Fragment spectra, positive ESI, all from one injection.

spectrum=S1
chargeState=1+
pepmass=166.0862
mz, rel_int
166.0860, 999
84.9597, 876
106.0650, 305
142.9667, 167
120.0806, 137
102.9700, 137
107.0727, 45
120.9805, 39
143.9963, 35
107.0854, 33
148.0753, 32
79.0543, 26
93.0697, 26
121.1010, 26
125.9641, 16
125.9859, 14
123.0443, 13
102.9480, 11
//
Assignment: Ion C9H12NO2+, likely [M+H]+ of C9H11NO2; structure open. tR 3.0 min.

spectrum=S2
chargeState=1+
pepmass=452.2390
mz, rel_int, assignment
146.0808, 999, C6H12NO3+
259.1650, 547, C12H23N2O4+
100.0755, 410, C5H10NO+
86.0964, 284, C5H12N+
241.1549, 76, C12H21N2O3+
84.0807, 73, C5H10N+
156.0653, 40, C7H10NO3+
70.0654, 26, 
173.0915, 25, 
110.0711, 24, 
120.0805, 23, 
260.1690, 21, 
63.9251, 17, 
161.9607, 16, 
//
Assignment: Ion C22H34N3O7+, likely [M+H]+ of C22H33N3O7; structure open. tR 3.0 min.

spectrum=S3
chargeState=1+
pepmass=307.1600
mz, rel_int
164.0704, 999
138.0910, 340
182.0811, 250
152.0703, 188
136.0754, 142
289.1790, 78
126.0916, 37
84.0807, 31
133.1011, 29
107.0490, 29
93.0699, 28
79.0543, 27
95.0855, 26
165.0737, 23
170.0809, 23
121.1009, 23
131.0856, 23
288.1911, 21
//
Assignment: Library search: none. Candidate ion formulas, none certain: C11H23N4O6+ (92% of fragment height). Top candidate: [M+H]+ of C11H22N4O6. Under C11H23N4O6+: assigned ions: 182.0811 C9H12NO3+, 164.0704 C9H10NO2+, 152.0703 C8H10NO2+, 138.0910 C8H12NO+, 136.0754 C8H10NO+. tR 3.0 min.

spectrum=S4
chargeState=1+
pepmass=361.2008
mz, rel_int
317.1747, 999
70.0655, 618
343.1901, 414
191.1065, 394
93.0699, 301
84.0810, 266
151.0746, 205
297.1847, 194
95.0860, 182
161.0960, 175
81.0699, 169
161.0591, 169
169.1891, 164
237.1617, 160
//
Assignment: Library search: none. No confident formula. Neutral losses: H2O to 343.1901, CH2O2 + H2O to 297.1847. Fragments with one fitting formula: 95.0860 C7H11+, 93.0699 C7H9+, 84.0810 C5H10N+, 81.0699 C6H9+, 70.0655 C4H8N+. tR 3.0 min.

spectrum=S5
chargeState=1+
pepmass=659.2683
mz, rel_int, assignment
335.1357, 999, 
163.0602, 827, C6H11O5+
615.2778, 664, C32H40N4NaO7+
329.1467, 460, C16H22N2NaO4+
474.1992, 281, C25H29N3NaO5+
291.1473, 162, C17H20N2NaO+
309.1203, 160, C16H18N2NaO3+
333.1219, 137, 
162.0526, 121, C7H9NNaO2+
475.2088, 119, 
616.2830, 52, 
334.1302, 51, C21H17N3Na+
188.0683, 46, C9H11NNaO2+
336.1415, 45, 
283.1062, 45, C16H15N2O3+
335.1730, 42, C19H24N2NaO2+
70.0653, 29, 
344.3093, 29, 
//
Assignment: Ion formula probably C33H40N4NaO9+. tR 3.1 min.

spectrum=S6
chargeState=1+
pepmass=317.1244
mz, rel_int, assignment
299.1128, 999, C15H15N4O3+
228.1132, 231, C13H14N3O+
271.1075, 194, 
214.0972, 139, C12H12N3O+
274.1185, 122, C14H16N3O3+
285.0980, 95, C14H13N4O3+
300.1151, 95, 
198.1020, 55, C12H12N3+
84.0807, 54, C5H10N+
159.0916, 30, 
82.0650, 29, 
194.1043, 27, 
268.0944, 26, 
317.1218, 25, C15H17N4O4+ precursor
196.0864, 24, 
299.1985, 21, 
213.0894, 21, 
86.0966, 19, 
//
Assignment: Ion formula probably C15H17N4O4+. A better scan would help confirm this. tR 3.0 min.

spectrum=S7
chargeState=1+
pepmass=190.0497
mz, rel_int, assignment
162.0547, 999, C9H8NO2+
190.0495, 628, C10H8NO3+ precursor
121.0646, 124, 
162.0903, 85, 
163.0583, 55, 
161.0958, 50, 
144.0444, 44, C9H6NO+
119.0851, 25, 
147.0798, 23, 
145.1010, 22, 
91.0542, 22, 
105.0697, 21, 
167.9773, 17, 
147.0683, 16, 
93.0696, 15, 
139.9817, 14, 
143.0854, 13, 
163.1115, 13, 
//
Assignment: [M+H]+ of C10H7NO3; a weak lead is Kynurenic acid, O=C(O)c1cc(=O)c2ccccc2[nH]1 or something close to it. Class: Quinolines and derivatives. tR 3.1 min.
Chance of each structure for C10H7NO3 [M+H]+: Kynurenic acid, O=C(O)c1cc(=O)c2ccccc2[nH]1 (0.32); 8-hydroxy-2-quinolinecarboxylic acid, O=C(O)c1ccc2cccc(O)c2n1 (0.07); other (0.61)

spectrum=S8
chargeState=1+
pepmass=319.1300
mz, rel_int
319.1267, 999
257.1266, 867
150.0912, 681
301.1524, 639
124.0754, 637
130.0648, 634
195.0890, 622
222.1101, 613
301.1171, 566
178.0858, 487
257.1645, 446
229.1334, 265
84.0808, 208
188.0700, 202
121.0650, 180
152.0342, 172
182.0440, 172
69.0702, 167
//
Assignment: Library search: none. No confident formula. Fragments with one fitting formula: 150.0912 C9H12NO+, 130.0648 C9H8N+, 124.0754 C7H10NO+, 121.0650 C8H9O+, 84.0808 C5H10N+, 69.0702 C5H9+. tR 3.1 min.

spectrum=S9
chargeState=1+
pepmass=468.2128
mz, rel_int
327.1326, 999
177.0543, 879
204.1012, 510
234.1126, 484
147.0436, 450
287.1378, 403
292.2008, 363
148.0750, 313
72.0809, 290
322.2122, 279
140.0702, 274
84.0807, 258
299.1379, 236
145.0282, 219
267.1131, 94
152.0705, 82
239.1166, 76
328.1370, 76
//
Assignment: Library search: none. Candidate ion formulas, none certain: C25H30N3O6+ (95% of fragment height). Fragments with one fitting formula: 152.0705 C8H10NO2+, 140.0702 C7H10NO2+, 84.0807 C5H10N+, 72.0809 C4H10N+. tR 3.1 min.

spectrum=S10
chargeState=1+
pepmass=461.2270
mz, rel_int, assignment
72.0810, 999, C4H10N+
89.1072, 437, C4H13N2+
137.0596, 282, C8H9O2+
461.2266, 177, C24H33N2O7+ precursor
70.0654, 75, C4H8N+
327.1226, 70, C19H19O5+
285.1109, 68, C17H17O4+
84.0809, 42, C5H10N+
345.1327, 27, 
116.0704, 23, 
295.0971, 18, 
116.0949, 17, 
109.0644, 15, 
160.1808, 15, 
52.9507, 14, 
//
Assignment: Ion formula probably C24H33N2O7+. Another ion of the same compound would help confirm this. tR 3.0 min.

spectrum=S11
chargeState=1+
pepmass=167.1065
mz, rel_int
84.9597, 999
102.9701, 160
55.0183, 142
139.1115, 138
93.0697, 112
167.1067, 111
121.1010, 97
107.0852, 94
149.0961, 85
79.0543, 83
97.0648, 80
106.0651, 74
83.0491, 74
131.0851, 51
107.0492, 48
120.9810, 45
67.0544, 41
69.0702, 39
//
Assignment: Composition C10H15O2+; not identified further. Much of the strong signal is not assigned to this ion. tR 3.1 min.

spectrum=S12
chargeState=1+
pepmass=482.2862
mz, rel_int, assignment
482.2872, 999, C24H40N3O7+ precursor
156.0766, 748, C6H10N3O2+
110.0710, 724, C5H8N3+
287.1993, 211, C19H27O2+
269.1890, 99, C19H25O+
436.2804, 91, C23H38N3O5+
109.0647, 88, C7H9O+
70.0652, 87, C4H8N+
116.0706, 77, C5H10NO2+
95.0596, 74, C5H7N2+
270.1921, 71, 
86.0963, 70, C5H12N+
84.0806, 63, C5H10N+
93.0701, 56, C7H9+
//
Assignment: Ion formula probably C24H40N3O7+. A better scan would help confirm this. tR 3.1 min.

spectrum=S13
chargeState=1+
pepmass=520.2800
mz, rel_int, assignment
206.1174, 999, C12H16NO2+
520.2802, 383, C30H38N3O5+ precursor
220.1329, 234, C13H18NO2+
425.2430, 226, C25H33N2O4+
107.0490, 191, C7H7O+
277.1901, 132, C16H25N2O2+
112.1120, 113, C7H14N+
149.0596, 76, C9H9O2+
207.1212, 57, 
86.0964, 35, 
116.0706, 34, 
118.0861, 33, 
84.0808, 19, 
100.0756, 18, 
426.2470, 13, 
120.0804, 13, 
110.0710, 13, 
263.1382, 12, 
//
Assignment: Ion formula probably C30H38N3O5+. A better scan would help confirm this. tR 3.1 min.

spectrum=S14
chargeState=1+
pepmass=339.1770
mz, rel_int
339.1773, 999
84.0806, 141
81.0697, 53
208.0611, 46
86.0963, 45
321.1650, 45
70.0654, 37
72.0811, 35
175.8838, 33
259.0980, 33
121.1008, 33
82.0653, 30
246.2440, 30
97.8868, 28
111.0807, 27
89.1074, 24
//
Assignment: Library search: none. Candidate ion formulas, none certain: C14H23N6O4+ (69% of fragment height). Top candidate: [M+H]+ of C14H22N6O4. Under C14H23N6O4+: peaks explained: 121.1008 C9H13+, 111.0807 C7H11O+, 89.1074 C4H13N2+, 86.0963 C5H12N+, 84.0806 C5H10N+, 82.0653 C5H8N+, 81.0697 C6H9+, 72.0811 C4H10N+, 70.0654 C4H8N+. tR 3.0 min.

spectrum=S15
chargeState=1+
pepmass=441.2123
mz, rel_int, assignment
441.2122, 999, C23H29N4O5+ precursor
98.0599, 680, C5H8NO+
225.0908, 550, C15H13O2+
97.0760, 306, C5H9N2+
157.1084, 267, C6H13N4O+
267.1012, 257, C17H15O3+
115.0863, 241, C5H11N2O+
285.1113, 224, C17H17O4+
114.1024, 110, C5H12N3+
72.0809, 102, C4H10N+
140.0815, 82, C6H10N3O+
223.0746, 57, C15H11O2+
283.0950, 55, 
70.0653, 54, C4H8N+
55.0545, 54, C4H7+
424.1861, 53, C23H26N3O5+
131.1287, 46, C5H15N4+
176.1066, 29, C11H14NO+
//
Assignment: Ion C23H29N4O5+, likely [M+H]+ of C23H28N4O5; structure open. tR 3.1 min.
Chance of each structure for C23H28N4O5 [M+H]+: N=C(N)NCCCCNC(=O)C1c2cc(CCC(=O)O)ccc2OC1c1ccc(O)cc1 (in silico) (0.13); N=C(N)NCCCCNC(=O)C1C(c2ccc(O)cc2)C(C(=O)O)C1c1ccc(O)cc1 (in silico) (0.03); other (0.84)

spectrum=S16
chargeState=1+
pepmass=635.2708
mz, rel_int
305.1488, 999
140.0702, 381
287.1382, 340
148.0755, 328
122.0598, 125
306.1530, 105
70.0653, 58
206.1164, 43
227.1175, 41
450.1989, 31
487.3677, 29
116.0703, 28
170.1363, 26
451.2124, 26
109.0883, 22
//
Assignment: Ion formula probably C31H41N2O12+. What was isolated is the M+2 isotope of that ion. tR 3.1 min.

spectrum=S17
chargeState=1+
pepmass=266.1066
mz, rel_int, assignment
182.0492, 999, C6H8N5S+ (piece *Nc1nc(SC)nc2nc[nH]c12)
266.1064, 880, C11H16N5OS+ precursor
248.0962, 441, C11H14N5S+
231.0698, 133, C11H11N4S+
194.0490, 88, C7H8N5S+ (piece *CNc1nc(SC)nc2nc[nH]c12)
84.0805, 34, 
107.0853, 33, 
205.0538, 32, 
95.0854, 30, 
109.0643, 26, 
101.0597, 26, 
124.0754, 23, 
134.0461, 21, 
67.0544, 21, 
93.0696, 19, 
170.0210, 17, 
148.0531, 16, 
207.0483, 16, 
//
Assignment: Likely CSc1nc(NCC=C(C)CO)c2[nH]cnc2n1 (C11H15N5OS, [M+H]+). Class: Imidazopyrimidines. tR 3.0 min.
Chance of each structure for C11H15N5OS [M+H]+: CSc1nc(NCC=C(C)CO)c2[nH]cnc2n1 (0.79); other (0.21)

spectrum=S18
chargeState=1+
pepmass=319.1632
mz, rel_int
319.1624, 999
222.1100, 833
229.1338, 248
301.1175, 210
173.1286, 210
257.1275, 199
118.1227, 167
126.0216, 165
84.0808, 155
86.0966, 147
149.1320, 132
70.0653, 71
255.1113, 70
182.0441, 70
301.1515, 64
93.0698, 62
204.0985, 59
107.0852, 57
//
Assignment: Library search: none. No confident formula. Fragments with one fitting formula: 173.1286 C8H17N2O2+, 149.1320 C11H17+, 118.1227 C6H16NO+, 107.0852 C8H11+, 93.0698 C7H9+, 86.0966 C5H12N+, 84.0808 C5H10N+, 70.0653 C4H8N+. tR 3.1 min.

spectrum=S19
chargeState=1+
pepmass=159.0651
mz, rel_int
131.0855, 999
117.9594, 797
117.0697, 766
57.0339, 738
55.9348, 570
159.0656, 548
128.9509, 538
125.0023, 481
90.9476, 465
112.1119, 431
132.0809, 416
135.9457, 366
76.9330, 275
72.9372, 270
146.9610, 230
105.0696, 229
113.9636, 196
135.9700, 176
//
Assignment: Ion formula probably C7H11O4+. A better scan would help confirm this. tR 3.1 min.

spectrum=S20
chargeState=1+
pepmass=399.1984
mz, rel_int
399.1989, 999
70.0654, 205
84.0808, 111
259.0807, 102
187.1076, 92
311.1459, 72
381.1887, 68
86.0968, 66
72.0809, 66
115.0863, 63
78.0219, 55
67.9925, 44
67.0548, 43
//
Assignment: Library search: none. No confident formula. Neutral losses: H2O to 381.1887. Fragments with one fitting formula: 115.0863 C5H11N2O+, 86.0968 C5H12N+, 84.0808 C5H10N+, 72.0809 C4H10N+, 70.0654 C4H8N+, 67.0548 C5H7+. tR 3.0 min.

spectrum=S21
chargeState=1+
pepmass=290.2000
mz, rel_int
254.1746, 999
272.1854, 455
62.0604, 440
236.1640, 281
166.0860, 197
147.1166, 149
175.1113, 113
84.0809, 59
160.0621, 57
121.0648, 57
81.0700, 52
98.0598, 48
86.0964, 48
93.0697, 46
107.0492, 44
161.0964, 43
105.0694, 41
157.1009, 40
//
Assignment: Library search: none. No confident formula. Fragments with one fitting formula: 84.0809 C5H10N+, 81.0700 C6H9+, 62.0604 C2H8NO+. tR 3.0 min.

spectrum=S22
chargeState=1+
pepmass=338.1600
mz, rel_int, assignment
126.0218, 999, 
149.1324, 480, C11H17+
93.0698, 253, C7H9+
177.1272, 184, C12H17O+
101.0597, 167, C5H9O2+
219.1496, 165, 
107.0852, 162, C8H11+
81.0700, 139, C6H9+
79.0544, 115, C6H7+
55.0546, 111, C4H7+
83.0492, 108, C5H7O+
135.1168, 100, C10H15+
320.1522, 99, 
195.1379, 97, C12H19O2+
69.0700, 84, C5H9+
71.0857, 83, C5H11+
95.0854, 82, C7H11+
67.0544, 75, C5H7+
//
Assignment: Ion formula probably C17H24NO6+. The call may need more than this one scan. tR 3.0 min.

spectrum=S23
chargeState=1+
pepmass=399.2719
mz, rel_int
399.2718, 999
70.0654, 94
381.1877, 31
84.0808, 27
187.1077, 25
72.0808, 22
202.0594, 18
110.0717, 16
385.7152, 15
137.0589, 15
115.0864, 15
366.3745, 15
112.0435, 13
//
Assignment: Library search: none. No confident formula. Fragments with one fitting formula: 115.0864 C5H11N2O+, 84.0808 C5H10N+, 72.0808 C4H10N+, 70.0654 C4H8N+. tR 3.0 min.

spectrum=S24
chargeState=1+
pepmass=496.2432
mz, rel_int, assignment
496.2429, 999, C27H34N3O6+ precursor
408.1426, 479, C23H22NO6+
175.0387, 175, C10H7O3+
149.0597, 155, C9H9O2+
225.0761, 140, C11H13O5+
325.1054, 115, 
70.0655, 69, C4H8N+
84.0809, 59, C5H10N+
351.0858, 55, C20H15O6+
72.0811, 55, C4H10N+
147.0439, 50, C9H7O2+
112.1123, 49, C7H14N+
209.0804, 46, C11H13O4+
86.0962, 45, C5H12N+
156.0771, 38, C6H10N3O2+
478.2311, 35, C27H32N3O5+
484.0471, 31, 
129.1388, 30, C7H17N2+
//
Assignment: Ion C27H34N3O6+, likely [M+H]+ of C27H33N3O6; structure open. A better scan would help confirm this. tR 3.0 min.
Chance of each structure for C27H33N3O6 [M+H]+: COc1ccc2cc1Oc1cc(cc(OC)c1O)C=CC(=O)NCCCCNCCCNC(=O)C=C2 (0.09); COc1c2ccc(c1OC)Oc1cc(ccc1O)C=CC(=O)NCCCNCCCCNC(=O)C=C2 (0.08); COc1cc2ccc1Oc1cc(cc(OC)c1O)C=CC(=O)NCCCCNCCCNC(=O)C=C2 (in silico) (0.04); COc1cc2ccc1C=CC(=O)NCCCCNCCCNC(=O)C=Cc1cc(OC)c(O)c(c1)O2 (in silico) (0.04); other (0.75)

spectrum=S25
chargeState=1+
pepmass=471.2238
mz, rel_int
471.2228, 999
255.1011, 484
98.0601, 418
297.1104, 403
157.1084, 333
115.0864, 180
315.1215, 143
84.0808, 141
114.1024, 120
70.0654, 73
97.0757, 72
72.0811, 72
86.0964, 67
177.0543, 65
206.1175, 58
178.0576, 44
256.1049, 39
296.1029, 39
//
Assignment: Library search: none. No confident formula. Fragments with one fitting formula: 157.1084 C6H13N4O+, 115.0864 C5H11N2O+, 114.1024 C5H12N3+, 98.0601 C5H8NO+, 97.0757 C5H9N2+, 86.0964 C5H12N+, 84.0808 C5H10N+, 72.0811 C4H10N+, 70.0654 C4H8N+. tR 3.0 min.

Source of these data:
Organism: Mus musculus
Acquired on: Q Exactive
Sleep: sleep deprivation
Treatment: MV
Strain: C57BL/6N
Latitude and longitude as deposited: 42.06 N, 87.67 W
Time: pre sleep deprivation
Method: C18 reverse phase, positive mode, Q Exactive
Material: stool
Extract: methanol-water (1:1)
Data set: ONR Primary - Stool
Tags: sleep, GNPS, ONR, Stool, Metabolomics
Accession: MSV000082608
